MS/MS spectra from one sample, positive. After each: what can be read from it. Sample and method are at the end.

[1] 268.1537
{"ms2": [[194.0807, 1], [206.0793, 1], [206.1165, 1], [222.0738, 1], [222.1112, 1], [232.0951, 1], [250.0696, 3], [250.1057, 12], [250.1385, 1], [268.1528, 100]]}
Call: Best ion formula, uncertain: C14H22NO4+. Another ion of the same compound would help confirm this. Retention 81 s.

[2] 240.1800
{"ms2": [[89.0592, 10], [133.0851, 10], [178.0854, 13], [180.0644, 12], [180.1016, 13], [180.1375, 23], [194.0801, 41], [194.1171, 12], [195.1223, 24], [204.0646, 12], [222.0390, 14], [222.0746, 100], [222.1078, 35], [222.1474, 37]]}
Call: The ion is C10H26NO5+. This scan alone may not settle the call. Retention 86 s.

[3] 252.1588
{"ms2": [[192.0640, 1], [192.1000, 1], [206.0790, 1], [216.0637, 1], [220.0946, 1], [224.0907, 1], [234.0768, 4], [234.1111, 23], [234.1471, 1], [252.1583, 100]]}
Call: Best ion formula, uncertain: C14H22NO3+. Another ion of the same compound would help confirm this. Retention 90 s.

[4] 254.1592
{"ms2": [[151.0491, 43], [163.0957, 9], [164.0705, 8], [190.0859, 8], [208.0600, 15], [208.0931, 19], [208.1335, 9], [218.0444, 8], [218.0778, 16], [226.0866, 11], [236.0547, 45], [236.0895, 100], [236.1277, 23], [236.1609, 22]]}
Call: The ion is C10H24NO6+. This scan alone may not settle the call. Retention 97 s.

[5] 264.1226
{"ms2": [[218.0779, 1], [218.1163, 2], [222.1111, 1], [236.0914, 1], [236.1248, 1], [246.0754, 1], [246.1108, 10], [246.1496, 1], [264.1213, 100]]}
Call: Ion C14H18NO4+, likely [M+H]+ of C14H17NO4; structure open. (p = 0.72). Retention 100 s.
Peak assignments: m/z 218.1163 C13H16NO2+; m/z 222.1111 C12H16NO3+; m/z 246.1108 C14H16NO3+; m/z 264.1213 C14H18NO4+ (precursor)

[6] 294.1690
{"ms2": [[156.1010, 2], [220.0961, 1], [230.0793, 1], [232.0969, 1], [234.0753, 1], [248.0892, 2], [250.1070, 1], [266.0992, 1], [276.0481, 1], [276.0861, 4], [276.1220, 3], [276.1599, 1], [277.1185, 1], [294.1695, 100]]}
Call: Reads as metal adduct ion. This scan alone may not settle the call. (p = 0.68). Retention 106 s.

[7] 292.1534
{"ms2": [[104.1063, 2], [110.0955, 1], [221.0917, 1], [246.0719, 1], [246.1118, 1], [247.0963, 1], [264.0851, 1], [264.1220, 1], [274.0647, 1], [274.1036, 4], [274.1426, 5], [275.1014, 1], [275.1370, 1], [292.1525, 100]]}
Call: Best ion formula, uncertain: C16H22NO4+. (p = 0.59). Retention 107 s.
Peak assignments: m/z 104.1063 C5H14NO+; m/z 110.0955 C7H12N+; m/z 246.1118 C14H16NO3+; m/z 264.1220 C14H18NO4+; m/z 274.1426 C16H20NO3+; m/z 292.1525 C16H22NO4+ (precursor)

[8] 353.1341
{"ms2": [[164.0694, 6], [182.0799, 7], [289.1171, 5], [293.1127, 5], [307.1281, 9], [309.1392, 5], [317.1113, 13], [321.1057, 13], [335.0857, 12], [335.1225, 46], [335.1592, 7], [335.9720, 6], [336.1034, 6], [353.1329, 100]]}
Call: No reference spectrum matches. Ranked ion formulas (unconfirmed): C16H21N2O7+ (54% of fragment height). If right, neutral C16H20N2O7, [M+H]+. Under C16H21N2O7+: fragments: 335.1225 C16H19N2O6+, 321.1057 C15H17N2O6+, 317.1113 C16H17N2O5+, 307.1281 C15H19N2O5+, 289.1171 C15H17N2O4+, 182.0799 C9H12NO3+, 164.0694 C9H10NO2+. Mass differences fit H2O to 335.1225, CH4O to 321.1057, 2 H2O to 317.1113, CH2O2 to 307.1281. Retention 111 s.

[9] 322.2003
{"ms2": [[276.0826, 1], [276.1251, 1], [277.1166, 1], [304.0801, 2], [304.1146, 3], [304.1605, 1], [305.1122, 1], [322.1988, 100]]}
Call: Best ion formula, uncertain: C18H28NO4+. This scan alone may not settle the call. Retention 112 s.

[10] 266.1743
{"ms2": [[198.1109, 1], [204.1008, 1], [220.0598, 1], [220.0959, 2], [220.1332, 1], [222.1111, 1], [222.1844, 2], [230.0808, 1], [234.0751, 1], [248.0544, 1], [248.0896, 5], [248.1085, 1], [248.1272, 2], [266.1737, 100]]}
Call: Best ion formula, uncertain: C15H24NO3+. This scan alone may not settle the call. Retention 113 s.

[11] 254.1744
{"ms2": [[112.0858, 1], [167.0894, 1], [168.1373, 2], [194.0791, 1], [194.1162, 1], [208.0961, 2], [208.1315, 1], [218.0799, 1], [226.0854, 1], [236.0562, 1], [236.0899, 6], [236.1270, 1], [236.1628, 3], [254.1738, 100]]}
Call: Best ion formula, uncertain: C14H24NO3+. The call may need more than this one scan. Retention 116 s.

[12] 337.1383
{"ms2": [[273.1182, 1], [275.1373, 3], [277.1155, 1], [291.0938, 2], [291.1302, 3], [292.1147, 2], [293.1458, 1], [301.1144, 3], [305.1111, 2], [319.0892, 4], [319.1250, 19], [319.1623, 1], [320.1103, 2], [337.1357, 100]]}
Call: Best ion formula, uncertain: C16H21N2O6+. This scan alone may not settle the call. Retention 117 s.

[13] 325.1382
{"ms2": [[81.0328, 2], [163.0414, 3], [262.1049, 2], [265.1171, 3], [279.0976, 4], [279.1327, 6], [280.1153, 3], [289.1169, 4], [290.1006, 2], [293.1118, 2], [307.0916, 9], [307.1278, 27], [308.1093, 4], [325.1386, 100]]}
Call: Ion C15H21N2O6+, likely [M+H]+ of C15H20N2O6; structure open. (p = 0.79). Retention 118 s.
Peak assignments: m/z 81.0328 C5H5O+; m/z 262.1049 C14H16NO4+; m/z 265.1171 C13H17N2O4+; m/z 279.1327 C14H19N2O4+; m/z 280.1153 C14H18NO5+; m/z 289.1169 C15H17N2O4+; m/z 290.1006 C15H16NO5+; m/z 293.1118 C14H17N2O5+; m/z 307.1278 C15H19N2O5+; m/z 325.1386 C15H21N2O6+ (precursor)

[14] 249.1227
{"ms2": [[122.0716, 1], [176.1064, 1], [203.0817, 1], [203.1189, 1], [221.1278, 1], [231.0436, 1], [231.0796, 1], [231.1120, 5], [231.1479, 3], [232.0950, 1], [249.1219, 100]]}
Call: Ion C13H17N2O3+, likely [M+H]+ of C13H16N2O3; structure open. (p = 0.70). Retention 123 s.
Peak assignments: m/z 122.0716 C8H10O+•; m/z 176.1064 C11H14NO+; m/z 221.1278 C12H17N2O2+; m/z 231.1120 C13H15N2O2+; m/z 232.0950 C13H14NO3+; m/z 249.1219 C13H17N2O3+ (precursor)

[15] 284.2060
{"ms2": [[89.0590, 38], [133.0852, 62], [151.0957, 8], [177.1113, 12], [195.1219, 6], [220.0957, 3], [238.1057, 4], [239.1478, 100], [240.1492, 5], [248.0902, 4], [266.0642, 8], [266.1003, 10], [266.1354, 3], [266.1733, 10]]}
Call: Ion C12H30NO6+, likely [M+NH4]+ of C12H26O6; structure open. Likely class: Organooxygen compounds. (p = 0.89). Retention 129 s.
Possible structures for C12H26O6 [M+NH4]+ (probability): 3,6,9,12,15-Pentaoxaheptadecan-1-ol, CCOCCOCCOCCOCCOCCO: 0.51; other: 0.49
Peak assignments: m/z 89.0590 C4H9O2+; m/z 133.0852 C6H13O3+; m/z 151.0957 C6H15O4+; m/z 195.1219 C8H19O5+; m/z 239.1478 C10H23O6+

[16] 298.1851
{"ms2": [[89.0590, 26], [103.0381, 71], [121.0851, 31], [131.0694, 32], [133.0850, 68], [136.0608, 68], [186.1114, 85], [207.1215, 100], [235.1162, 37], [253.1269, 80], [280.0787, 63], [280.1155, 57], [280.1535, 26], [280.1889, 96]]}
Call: The ion is C12H28NO7+. This scan alone may not settle the call. (p = 0.91). Retention 134 s.
Peak assignments: m/z 89.0590 C4H9O2+; m/z 103.0381 C4H7O3+; m/z 121.0851 C5H13O3+; m/z 131.0694 C6H11O3+; m/z 133.0850 C6H13O3+; m/z 186.1114 C9H16NO3+; m/z 207.1215 C9H19O5+; m/z 235.1162 C10H19O6+; m/z 253.1269 C10H21O7+

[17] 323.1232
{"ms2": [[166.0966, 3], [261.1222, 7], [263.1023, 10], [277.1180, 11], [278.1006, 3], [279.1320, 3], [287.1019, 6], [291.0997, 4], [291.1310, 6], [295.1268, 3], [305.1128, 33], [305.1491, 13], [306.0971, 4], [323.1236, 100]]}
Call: The ion is C15H19N2O6+. Retention 139 s.

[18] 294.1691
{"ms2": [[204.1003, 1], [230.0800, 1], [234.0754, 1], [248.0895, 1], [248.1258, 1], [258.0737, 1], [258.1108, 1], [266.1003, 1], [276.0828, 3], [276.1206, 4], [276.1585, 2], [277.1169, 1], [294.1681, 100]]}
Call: Reads as metal adduct ion. This scan alone may not settle the call. (p = 0.69). Retention 141 s.

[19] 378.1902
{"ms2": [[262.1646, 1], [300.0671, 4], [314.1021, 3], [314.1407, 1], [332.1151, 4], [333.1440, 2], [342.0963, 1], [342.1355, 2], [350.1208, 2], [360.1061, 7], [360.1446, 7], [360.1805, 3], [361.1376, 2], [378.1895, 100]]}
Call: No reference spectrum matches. No formula scored well. Retention 143 s.

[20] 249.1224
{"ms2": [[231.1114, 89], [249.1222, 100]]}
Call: Ion C13H17N2O3+, likely [M+H]+ of C13H16N2O3; structure open. (p = 0.79). Retention 146 s.
Peak assignments: m/z 231.1114 C13H15N2O2+; m/z 249.1222 C13H17N2O3+ (precursor)

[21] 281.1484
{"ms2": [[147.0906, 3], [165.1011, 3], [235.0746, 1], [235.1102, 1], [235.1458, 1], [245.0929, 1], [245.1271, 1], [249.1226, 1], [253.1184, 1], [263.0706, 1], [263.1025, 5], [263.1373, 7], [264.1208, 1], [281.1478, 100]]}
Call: Best ion formula, uncertain: C14H21N2O4+. (p = 0.78). Retention 146 s.
Peak assignments: m/z 147.0906 C9H11N2+; m/z 165.1011 C9H13N2O+; m/z 245.1271 C14H17N2O2+; m/z 249.1226 C13H17N2O3+; m/z 263.1373 C14H19N2O3+; m/z 264.1208 C14H18NO4+; m/z 281.1478 C14H21N2O4+ (precursor)

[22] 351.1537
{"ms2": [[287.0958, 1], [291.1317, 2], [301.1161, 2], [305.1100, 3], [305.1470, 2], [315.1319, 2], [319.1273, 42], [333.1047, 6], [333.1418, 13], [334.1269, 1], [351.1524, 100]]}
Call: Best ion formula, uncertain: C17H23N2O6+. (p = 0.75). Retention 149 s.
Peak assignments: m/z 291.1317 C15H19N2O4+; m/z 301.1161 C16H17N2O4+; m/z 315.1319 C17H19N2O4+; m/z 319.1273 C16H19N2O5+; m/z 333.1418 C17H21N2O5+; m/z 351.1524 C17H23N2O6+ (precursor)

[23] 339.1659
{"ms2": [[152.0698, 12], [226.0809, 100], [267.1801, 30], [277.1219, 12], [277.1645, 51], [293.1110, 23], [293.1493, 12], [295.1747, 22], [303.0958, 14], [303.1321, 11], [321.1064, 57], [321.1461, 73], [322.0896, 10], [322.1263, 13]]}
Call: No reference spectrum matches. No formula scored well. Mass differences fit CO2 to 295.1747. By mass alone: 152.0698 C8H10NO2+. Retention 150 s.

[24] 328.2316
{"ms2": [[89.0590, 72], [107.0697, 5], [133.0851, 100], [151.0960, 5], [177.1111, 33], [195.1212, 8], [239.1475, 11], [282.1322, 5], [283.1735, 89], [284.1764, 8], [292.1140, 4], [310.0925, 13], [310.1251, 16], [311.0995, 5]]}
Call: Tentatively CCOCCOCCOCCOCCOCCOCCO (C14H30O7, [M+NH4]+). Likely class: Organooxygen compounds. (p = 0.60). Retention 154 s.
Possible structures for C14H30O7 [M+NH4]+ (probability): CCOCCOCCOCCOCCOCCOCCO: 0.60; other: 0.40
Peak assignments: m/z 89.0590 C4H9O2+; m/z 107.0697 C4H11O3+; m/z 133.0851 C6H13O3+; m/z 151.0960 C6H15O4+; m/z 177.1111 C8H17O4+; m/z 195.1212 C8H19O5+; m/z 239.1475 C10H23O6+; m/z 283.1735 C12H27O7+

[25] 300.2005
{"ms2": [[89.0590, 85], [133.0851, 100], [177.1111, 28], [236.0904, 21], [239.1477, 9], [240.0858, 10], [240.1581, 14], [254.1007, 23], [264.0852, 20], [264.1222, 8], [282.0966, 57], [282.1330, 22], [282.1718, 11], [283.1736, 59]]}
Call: [M+NH4]+ of C12H26O7; a weak lead is Hexaethylene glycol, OCCOCCOCCOCCOCCOCCO or something close to it. This scan alone may not settle the call. (p = 0.55). Retention 157 s.
Possible structures for C12H26O7 [M+NH4]+ (probability): Hexaethylene glycol, OCCOCCOCCOCCOCCOCCO: 0.24; other: 0.76
Peak assignments: m/z 89.0590 C4H9O2+; m/z 133.0851 C6H13O3+; m/z 239.1477 C10H23O6+; m/z 283.1736 C12H27O7+

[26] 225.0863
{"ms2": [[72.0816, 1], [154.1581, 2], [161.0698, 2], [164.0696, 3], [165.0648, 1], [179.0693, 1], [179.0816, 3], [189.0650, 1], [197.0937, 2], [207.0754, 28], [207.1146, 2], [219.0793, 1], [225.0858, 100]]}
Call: Ion C10H13N2O4+, likely [M+H]+ of C10H12N2O4; structure open. (p = 0.88). Retention 160 s.
Peak assignments: m/z 161.0698 C9H9N2O+; m/z 164.0696 C9H10NO2+; m/z 207.0754 C10H11N2O3+; m/z 225.0858 C10H13N2O4+ (precursor)

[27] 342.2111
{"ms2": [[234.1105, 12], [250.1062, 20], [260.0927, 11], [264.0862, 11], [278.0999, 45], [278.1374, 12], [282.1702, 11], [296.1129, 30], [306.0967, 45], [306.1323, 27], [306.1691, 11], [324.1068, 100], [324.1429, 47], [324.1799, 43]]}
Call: Best ion formula, uncertain: C14H32NO8+. Retention 162 s.

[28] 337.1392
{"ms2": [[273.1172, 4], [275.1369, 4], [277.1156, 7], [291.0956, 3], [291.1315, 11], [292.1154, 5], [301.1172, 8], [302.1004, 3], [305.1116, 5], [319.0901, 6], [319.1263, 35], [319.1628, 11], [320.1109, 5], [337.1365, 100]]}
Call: Ion C16H21N2O6+, likely [M+H]+ of C16H20N2O6; structure open. (p = 0.75). Retention 165 s.
Peak assignments: m/z 275.1369 C15H19N2O3+; m/z 277.1156 C14H17N2O4+; m/z 291.0956 C14H15N2O5+; m/z 291.1315 C15H19N2O4+; m/z 292.1154 C15H18NO5+; m/z 301.1172 C16H17N2O4+; m/z 302.1004 C16H16NO5+; m/z 305.1116 C15H17N2O5+; m/z 319.1263 C16H19N2O5+; m/z 320.1109 C16H18NO6+; m/z 337.1365 C16H21N2O6+ (precursor)

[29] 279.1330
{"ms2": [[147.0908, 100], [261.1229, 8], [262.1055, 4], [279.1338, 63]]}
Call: [M+H]+ of C14H18N2O4, probably alpha-ribazole, Cc1cc2ncn(C3OC(CO)C(O)C3O)c2cc1C. Likely class: Nucleoside and nucleotide analogues. (p = 0.81). Retention 166 s.
Possible structures for C14H18N2O4 [M+H]+ (probability): alpha-ribazole, Cc1cc2ncn(C3OC(CO)C(O)C3O)c2cc1C: 0.81; other: 0.19
Peak assignments: m/z 147.0908 C9H11N2+ (piece *n1cnc2cc(C)c(C)cc21); m/z 262.1055 C14H16NO4+; m/z 279.1338 C14H19N2O4+ (precursor)

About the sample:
Source given for the study: environmental samples
Mass spectrometer: LTQ Orbitrap Elite
Material: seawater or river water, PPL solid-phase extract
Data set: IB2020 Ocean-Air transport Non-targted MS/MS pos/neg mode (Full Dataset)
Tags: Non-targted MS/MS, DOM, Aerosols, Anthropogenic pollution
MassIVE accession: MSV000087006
